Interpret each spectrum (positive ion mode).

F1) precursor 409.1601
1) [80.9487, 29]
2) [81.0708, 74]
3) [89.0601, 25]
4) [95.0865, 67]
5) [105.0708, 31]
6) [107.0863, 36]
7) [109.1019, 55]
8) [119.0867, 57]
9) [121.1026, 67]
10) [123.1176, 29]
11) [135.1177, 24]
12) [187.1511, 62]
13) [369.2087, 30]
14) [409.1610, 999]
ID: Ion formula probably C22H26NaO6+. This scan alone may not settle the call. RT = 4.6 min

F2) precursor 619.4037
1) [101.9135, 5]
2) [107.0861, 8] = C8H11+
3) [110.9582, 6]
4) [121.1021, 7] = C9H13+
5) [133.1012, 8] = C10H13+
6) [137.0607, 6] = C8H9O2+
7) [140.0695, 10]
8) [147.0451, 9] = C9H7O2+
9) [147.0807, 6] = C10H11O+
10) [151.1794, 6]
11) [215.1987, 6]
12) [247.1156, 6] = C9H20NaO6+
13) [255.1396, 7] = C17H19O2+
14) [619.4031, 999] = precursor
ID: Likely formula C30H60O11 ([M+Na]+, ion C30H60NaO11+). Likely class: Organooxygen compounds. This ion alone may not settle the call. Confidence 0.89. RT = 4.6 min

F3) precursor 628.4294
1) [89.0606, 43] = C4H9O2+
2) [103.0764, 118] = C5H11O2+
3) [115.0755, 99] = C6H11O2+
4) [117.0911, 82] = C6H13O2+
5) [131.0702, 999] = C6H11O3+
6) [132.0752, 52]
7) [140.0680, 116]
8) [175.1351, 50]
9) [189.1151, 57]
10) [447.3455, 67] = C28H47O4+
ID: Likely formula C30H58O12 ([M+NH4]+, ion C30H62NO12+). Confidence 0.76. RT = 4.7 min

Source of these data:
Organism: Zea mays with Bacillus subtilis
Mass spectrometer: Q-Exactive
Preparation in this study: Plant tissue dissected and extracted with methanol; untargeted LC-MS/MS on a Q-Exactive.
Material: corn plant tissue
Treatment: Bacillus subtilis inoculation
Extract: methanol
Title: Corn-Bacillus Interaction V
Keywords: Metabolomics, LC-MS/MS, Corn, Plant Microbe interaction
